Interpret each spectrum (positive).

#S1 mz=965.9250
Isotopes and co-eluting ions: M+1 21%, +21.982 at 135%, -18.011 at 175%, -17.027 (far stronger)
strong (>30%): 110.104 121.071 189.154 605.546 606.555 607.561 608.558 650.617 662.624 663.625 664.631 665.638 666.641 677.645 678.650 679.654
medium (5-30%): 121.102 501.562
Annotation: Best ion formula, uncertain: C60H121N2O6+. Another ion of the same compound would help confirm this. Retention 21.8 min. Energy setting: 30.

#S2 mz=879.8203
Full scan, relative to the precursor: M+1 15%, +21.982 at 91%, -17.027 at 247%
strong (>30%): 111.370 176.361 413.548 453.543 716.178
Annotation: Ion formula C55H108NO6+; adduct and structure open. The selected precursor is its M+1 isotope peak. Retention 21.9 min. Energy setting: 30.

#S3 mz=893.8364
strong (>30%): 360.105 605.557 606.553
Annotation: Best ion formula, uncertain: C56H110NO6+. The selected precursor is its M+1 isotope peak. The spectrum may be mixed. Retention 21.9 min. Energy setting: 30.

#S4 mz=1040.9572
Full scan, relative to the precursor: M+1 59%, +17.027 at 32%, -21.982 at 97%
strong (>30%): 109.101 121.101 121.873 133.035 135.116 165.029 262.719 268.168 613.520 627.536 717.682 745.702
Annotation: Peaks explained: 135.116 C10H15+, 121.101 C9H13+, 109.101 C8H13+. Ion formula C67H126NO6+; adduct and structure open. Retention 21.9 min. Energy setting: 30.

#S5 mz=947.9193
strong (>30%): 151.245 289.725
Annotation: Best ion formula, uncertain: C61H120NO5+. The selected precursor is its M+1 isotope peak. The spectrum may be mixed. Retention 21.9 min. Energy setting: 30.

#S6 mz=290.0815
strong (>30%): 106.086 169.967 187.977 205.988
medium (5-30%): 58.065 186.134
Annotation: Fragments with one fitting formula: 106.086 C4H12NO2+, 58.065 C3H8N+. The spectrum may be mixed. Retention 21.9 min. Energy setting: 30.

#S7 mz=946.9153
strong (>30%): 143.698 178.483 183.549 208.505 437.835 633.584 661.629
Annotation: Best ion formula, uncertain: C61H120NO5+. This scan alone may not settle the call. Much of the strong signal is not assigned to this ion. The spectrum may be mixed. Retention 21.9 min. Energy setting: 30.

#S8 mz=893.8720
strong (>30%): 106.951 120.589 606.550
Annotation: Best ion formula, uncertain: C57H114NO5+. The selected precursor is its M+1 isotope peak. The spectrum may be mixed. Retention 21.9 min. Energy setting: 30.

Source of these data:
Acquired on: Thermo Orbitrap ID-X Tribrid
Run type: pooled QC
Method: positive mode lipidomics, C18
This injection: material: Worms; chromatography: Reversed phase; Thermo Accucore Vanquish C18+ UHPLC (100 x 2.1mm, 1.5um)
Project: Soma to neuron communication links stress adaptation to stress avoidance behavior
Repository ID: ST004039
